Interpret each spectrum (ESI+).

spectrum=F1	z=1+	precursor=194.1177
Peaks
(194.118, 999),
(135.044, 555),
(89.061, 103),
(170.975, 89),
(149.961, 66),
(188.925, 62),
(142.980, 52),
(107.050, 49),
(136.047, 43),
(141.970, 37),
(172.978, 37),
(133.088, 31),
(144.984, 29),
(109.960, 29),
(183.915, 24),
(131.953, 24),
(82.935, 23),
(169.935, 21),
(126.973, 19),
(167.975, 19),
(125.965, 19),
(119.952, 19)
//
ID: Composition C11H16NO2+; not identified further. This scan alone may not settle the call. Elutes at 0.2 min.
Annotated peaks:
- m/z 107.050 C7H7O+ loss of C4H9NO
- m/z 135.044 C8H7O2+ loss of C3H9N
- m/z 194.118 C11H16NO2+ precursor

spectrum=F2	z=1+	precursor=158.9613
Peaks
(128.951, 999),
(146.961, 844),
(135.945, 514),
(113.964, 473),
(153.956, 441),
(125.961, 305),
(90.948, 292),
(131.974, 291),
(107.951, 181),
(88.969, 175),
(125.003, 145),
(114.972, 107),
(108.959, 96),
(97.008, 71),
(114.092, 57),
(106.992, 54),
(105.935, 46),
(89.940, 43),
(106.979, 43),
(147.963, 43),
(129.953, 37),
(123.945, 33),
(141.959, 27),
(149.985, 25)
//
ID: Likely inorganic or metal-containing ion. Elutes at 0.2 min.

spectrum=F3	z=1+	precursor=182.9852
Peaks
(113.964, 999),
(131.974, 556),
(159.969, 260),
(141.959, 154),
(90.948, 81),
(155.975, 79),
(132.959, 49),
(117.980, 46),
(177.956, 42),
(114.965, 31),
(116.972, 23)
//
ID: Likely inorganic or metal-containing ion. Elutes at 0.2 min.

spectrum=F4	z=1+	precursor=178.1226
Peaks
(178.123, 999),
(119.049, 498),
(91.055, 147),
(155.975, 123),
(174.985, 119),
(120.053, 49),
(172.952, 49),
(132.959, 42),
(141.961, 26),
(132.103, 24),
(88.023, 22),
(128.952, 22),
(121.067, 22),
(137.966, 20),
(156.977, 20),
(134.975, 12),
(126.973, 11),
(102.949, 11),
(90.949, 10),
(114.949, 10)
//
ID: Tentative composition C11H16NO+. Elutes at 0.2 min.
Annotated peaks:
- m/z 91.055 C7H7+ loss of C4H9NO
- m/z 119.049 C8H7O+ loss of C3H9N
- m/z 178.123 C11H16NO+ precursor

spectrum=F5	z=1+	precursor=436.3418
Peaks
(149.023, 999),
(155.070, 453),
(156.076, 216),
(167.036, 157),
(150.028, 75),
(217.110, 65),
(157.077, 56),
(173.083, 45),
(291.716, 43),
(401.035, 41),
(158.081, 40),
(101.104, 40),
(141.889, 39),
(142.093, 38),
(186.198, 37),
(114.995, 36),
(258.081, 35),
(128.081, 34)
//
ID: C26H46NO4+; most likely C26H42O4 as [M+NH4]+. No structure assigned. Class: Benzene and substituted derivatives. This scan alone may not settle the call. Elutes at 0.2 min.
Ranked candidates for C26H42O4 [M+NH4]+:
- Dinonyl phthalate, CCCCCCCCCOC(=O)c1ccccc1C(=O)OCCCCCCCCC, p=7%
- dinonan-2-yl benzene-1,3-dicarboxylate, CCCCCCCC(C)OC(=O)c1cccc(C(=O)OC(C)CCCCCCC)c1, p=3%
- not listed, p=90%
Annotated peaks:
- m/z 149.023 C8H5O3+

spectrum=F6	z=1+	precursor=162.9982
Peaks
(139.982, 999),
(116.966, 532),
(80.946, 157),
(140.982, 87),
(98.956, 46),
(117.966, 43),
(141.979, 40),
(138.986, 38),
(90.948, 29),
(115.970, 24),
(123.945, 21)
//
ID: Likely inorganic or metal-containing ion. Elutes at 0.2 min.

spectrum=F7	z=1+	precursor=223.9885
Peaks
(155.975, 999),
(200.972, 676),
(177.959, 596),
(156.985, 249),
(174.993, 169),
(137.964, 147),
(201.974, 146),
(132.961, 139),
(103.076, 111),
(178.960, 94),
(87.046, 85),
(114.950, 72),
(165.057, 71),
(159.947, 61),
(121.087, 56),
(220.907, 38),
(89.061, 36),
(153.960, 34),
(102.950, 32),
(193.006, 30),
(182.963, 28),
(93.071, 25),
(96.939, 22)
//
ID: Likely inorganic or metal-containing ion. Elutes at 0.2 min.

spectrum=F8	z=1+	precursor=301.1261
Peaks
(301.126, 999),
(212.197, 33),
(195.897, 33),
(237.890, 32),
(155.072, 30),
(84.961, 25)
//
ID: Tentative composition C12H22NaO7+. This scan alone may not settle the call. Elutes at 0.2 min.

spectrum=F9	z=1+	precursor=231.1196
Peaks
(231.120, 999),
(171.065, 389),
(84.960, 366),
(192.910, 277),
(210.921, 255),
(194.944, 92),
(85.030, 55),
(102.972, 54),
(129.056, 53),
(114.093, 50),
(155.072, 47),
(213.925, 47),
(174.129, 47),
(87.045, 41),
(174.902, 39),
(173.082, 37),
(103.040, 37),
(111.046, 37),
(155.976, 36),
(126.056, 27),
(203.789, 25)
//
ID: Tentative composition C9H20NaO5+. This scan alone may not settle the call. Much of the strong signal is not assigned to this ion. Elutes at 0.2 min.

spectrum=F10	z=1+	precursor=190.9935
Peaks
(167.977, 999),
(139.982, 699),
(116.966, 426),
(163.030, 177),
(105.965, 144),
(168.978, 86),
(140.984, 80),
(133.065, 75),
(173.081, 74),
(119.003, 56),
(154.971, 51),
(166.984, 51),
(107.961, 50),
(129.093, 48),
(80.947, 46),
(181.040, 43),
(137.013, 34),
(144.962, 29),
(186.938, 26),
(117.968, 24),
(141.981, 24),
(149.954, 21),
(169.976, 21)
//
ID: Likely inorganic or metal-containing ion. Elutes at 0.2 min.

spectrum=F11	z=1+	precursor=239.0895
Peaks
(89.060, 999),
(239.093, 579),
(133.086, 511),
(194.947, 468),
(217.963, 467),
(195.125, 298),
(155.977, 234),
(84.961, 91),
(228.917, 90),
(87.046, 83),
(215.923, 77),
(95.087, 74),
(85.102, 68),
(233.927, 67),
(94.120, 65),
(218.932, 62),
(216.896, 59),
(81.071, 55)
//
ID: Low-mass fragments fit 95.087 C7H11+, 89.060 C4H9O2+, 87.046 C4H7O2+, 85.102 C6H13+, 81.071 C6H9+. Possible markers: 89.060 (polyethylene glycol unit). Elutes at 0.3 min.

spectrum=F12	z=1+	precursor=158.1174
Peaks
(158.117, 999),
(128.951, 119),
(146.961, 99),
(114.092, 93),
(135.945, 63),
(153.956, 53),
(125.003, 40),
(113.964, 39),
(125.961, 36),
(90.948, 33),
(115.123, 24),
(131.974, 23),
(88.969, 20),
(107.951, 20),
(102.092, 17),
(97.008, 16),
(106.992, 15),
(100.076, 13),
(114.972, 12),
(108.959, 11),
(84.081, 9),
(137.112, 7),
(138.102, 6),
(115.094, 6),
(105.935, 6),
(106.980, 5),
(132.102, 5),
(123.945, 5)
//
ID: Composition C8H16NO2+; not identified further. This scan alone may not settle the call. Elutes at 0.3 min.

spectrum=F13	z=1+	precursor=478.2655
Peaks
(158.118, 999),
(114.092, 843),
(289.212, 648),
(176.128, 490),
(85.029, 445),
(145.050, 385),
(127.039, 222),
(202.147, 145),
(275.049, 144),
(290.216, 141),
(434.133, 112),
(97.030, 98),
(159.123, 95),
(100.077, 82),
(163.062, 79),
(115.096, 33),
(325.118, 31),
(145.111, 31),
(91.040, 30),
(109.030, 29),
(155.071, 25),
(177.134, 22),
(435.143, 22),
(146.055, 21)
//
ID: Low-mass fragments fit 100.077 C5H10NO+, 97.030 C5H5O2+, 85.029 C4H5O2+. Elutes at 0.3 min.

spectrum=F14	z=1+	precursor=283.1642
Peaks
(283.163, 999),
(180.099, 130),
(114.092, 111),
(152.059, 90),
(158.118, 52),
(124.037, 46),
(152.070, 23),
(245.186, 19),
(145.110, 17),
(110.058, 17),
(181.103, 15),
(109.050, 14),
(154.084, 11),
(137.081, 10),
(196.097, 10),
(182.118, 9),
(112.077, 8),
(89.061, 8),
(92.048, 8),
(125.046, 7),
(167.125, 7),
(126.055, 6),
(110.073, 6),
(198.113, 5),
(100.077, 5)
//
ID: Tentative composition C12H24N2NaO4+. This ion alone may not settle the call. Elutes at 0.3 min.
Annotated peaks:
- m/z 89.061 C4H9O2+ loss of C8H15N2NaO2
- m/z 92.048 C4H7NNa+ loss of C8H17NO4
- m/z 100.077 C5H10NO+ loss of C7H14NNaO3
- m/z 109.050 C3H9O4+ loss of C9H15N2Na
- m/z 110.058 C4H9NNaO+ loss of C8H15NO3
- m/z 112.077 C6H10NO+ loss of C6H14NNaO3
- m/z 114.092 C6H12NO+ loss of C6H12NNaO3
- m/z 124.037 C4H7NNaO2+ loss of C8H17NO2
- m/z 126.055 C6H8NO2+ loss of C6H16NNaO2
- m/z 137.081 C5H13O4+ loss of C7H11N2Na
- m/z 152.070 C6H11NNaO2+ loss of C6H13NO2
- m/z 154.084 C6H13NNaO2+ loss of C6H11NO2
- m/z 158.118 C8H16NO2+ loss of C4H8NNaO2
- m/z 180.099 C8H15NNaO2+ loss of C4H9NO2
- m/z 182.118 C10H16NO2+ loss of C2H8NNaO2
- m/z 196.097 C10H14NO3+ loss of C2H10NNaO
- m/z 198.113 C10H16NO3+ loss of C2H8NNaO
- m/z 283.163 C12H24N2NaO4+ precursor

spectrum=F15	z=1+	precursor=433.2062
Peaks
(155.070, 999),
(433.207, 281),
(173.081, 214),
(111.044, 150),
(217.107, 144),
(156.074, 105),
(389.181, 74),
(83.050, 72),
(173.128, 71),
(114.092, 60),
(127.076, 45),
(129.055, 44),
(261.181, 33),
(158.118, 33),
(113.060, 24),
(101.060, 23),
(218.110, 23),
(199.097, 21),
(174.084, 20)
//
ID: [M+H]+ of C20H32O10; best candidate, uncertain: 1,4,7,14,17,20-hexaoxacyclohexacosane-8,13,21,26-tetrone, O=C1CCCCC(=O)OCCOCCOC(=O)CCCCC(=O)OCCOCCO1. Class: Carboxylic acids and derivatives. Elutes at 0.3 min.
Ranked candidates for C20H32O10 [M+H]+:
- 1,4,7,14,17,20-hexaoxacyclohexacosane-8,13,21,26-tetrone, O=C1CCCCC(=O)OCCOCCOC(=O)CCCCC(=O)OCCOCCO1, p=67%
- not listed, p=33%
Annotated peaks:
- m/z 83.050 C5H7O+
- m/z 111.044 C6H7O2+
- m/z 127.076 C7H11O2+
- m/z 129.055 C6H9O3+
- m/z 217.107 C10H17O5+
- m/z 389.181 C18H29O9+ loss of C2H4O
- m/z 433.207 C20H33O10+ precursor

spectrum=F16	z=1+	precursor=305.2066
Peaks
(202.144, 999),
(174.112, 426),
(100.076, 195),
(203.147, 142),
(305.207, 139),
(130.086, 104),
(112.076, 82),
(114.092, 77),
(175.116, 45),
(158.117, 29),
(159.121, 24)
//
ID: Formula candidates: C14H29N2O5+ (score 0.61, explains 79%). The first would be C14H28N2O5 as [M+H]+. Assuming C14H29N2O5+: assigned ions: 202.144 C10H20NO3+, 174.112 C8H16NO3+, 130.086 C6H12NO2+, 114.092 C6H12NO+, 112.076 C6H10NO+, 100.076 C5H10NO+. Elutes at 0.3 min.

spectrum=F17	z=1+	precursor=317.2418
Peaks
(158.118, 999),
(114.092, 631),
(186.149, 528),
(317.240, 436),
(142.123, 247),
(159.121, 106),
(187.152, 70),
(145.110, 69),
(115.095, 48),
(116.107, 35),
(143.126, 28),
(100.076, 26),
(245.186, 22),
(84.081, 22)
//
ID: Formula candidates: C16H33N2O4+ (score 0.27, explains 80%). Elutes at 0.3 min.

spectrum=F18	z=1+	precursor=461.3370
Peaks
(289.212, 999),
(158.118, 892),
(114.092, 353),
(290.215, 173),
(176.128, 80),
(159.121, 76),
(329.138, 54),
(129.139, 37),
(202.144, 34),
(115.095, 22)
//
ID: Formula candidates: C27H45N2O4+ (score 0.62, explains 70%). The first would be C27H44N2O4 as [M+H]+. Assuming C27H45N2O4+: peaks explained: 289.212 C14H29N2O4+, 176.128 C8H18NO3+, 158.118 C8H16NO2+, 114.092 C6H12NO+. Elutes at 0.3 min.

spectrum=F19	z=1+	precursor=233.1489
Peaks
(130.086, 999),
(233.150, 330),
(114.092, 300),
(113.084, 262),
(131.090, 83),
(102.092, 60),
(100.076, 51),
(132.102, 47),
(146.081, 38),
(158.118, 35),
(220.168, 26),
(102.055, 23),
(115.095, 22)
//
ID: C10H21N2O4+; most likely C10H20N2O4 as [M+H]+. No structure assigned. Elutes at 0.4 min.
Ranked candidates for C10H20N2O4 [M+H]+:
- [O-][N+]1(CC[N+]2([O-])CCOCC2)CCOCC1 (in silico), p=12%
- not listed, p=88%
Annotated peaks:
- m/z 100.076 C5H10NO+ loss of C5H11NO3
- m/z 102.092 C5H12NO+ loss of C5H9NO3
- m/z 114.092 C6H12NO+ loss of C4H9NO3
- m/z 130.086 C6H12NO2+ loss of C4H9NO2
- m/z 132.102 C6H14NO2+ loss of C4H7NO2
- m/z 233.150 C10H21N2O4+ precursor

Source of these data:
Organism: Homo sapiens
Mass spectrometer: Q Exactive
Study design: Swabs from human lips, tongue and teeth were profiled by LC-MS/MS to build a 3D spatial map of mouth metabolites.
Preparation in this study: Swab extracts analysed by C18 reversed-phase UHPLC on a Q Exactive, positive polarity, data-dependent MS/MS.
Method: C18 RP-UHPLC, Q Exactive, positive mode
Material: mouth swab
Title: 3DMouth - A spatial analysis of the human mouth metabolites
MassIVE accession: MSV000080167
